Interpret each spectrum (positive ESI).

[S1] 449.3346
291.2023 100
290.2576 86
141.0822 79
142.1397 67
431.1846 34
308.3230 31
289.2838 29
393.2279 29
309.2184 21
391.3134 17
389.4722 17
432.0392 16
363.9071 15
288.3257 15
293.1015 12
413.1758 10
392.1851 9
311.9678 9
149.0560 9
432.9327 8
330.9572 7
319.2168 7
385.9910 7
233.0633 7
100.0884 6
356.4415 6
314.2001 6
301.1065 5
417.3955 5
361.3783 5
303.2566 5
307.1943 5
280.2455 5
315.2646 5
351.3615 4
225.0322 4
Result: Tentative composition C26H45N2O4+. This scan alone may not settle the call. Much of the strong signal is not assigned to this ion. RT 25.6 min.

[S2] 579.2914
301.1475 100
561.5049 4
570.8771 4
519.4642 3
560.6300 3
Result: Tentative composition C32H44NaO8+. This ion alone may not settle the call. Much of the strong signal is not assigned to this ion. RT 26.0 min.

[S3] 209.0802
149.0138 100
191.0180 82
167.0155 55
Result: Likely calcium adduct ion: CaC5H17N2O4+. This scan alone may not settle the call. Estimated probability 0.57. RT 28.2 min.

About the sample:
MS platform: LTQ Velos ETD
Method: LC-MS/MS lipidomics positive mode
Run type: blank
Data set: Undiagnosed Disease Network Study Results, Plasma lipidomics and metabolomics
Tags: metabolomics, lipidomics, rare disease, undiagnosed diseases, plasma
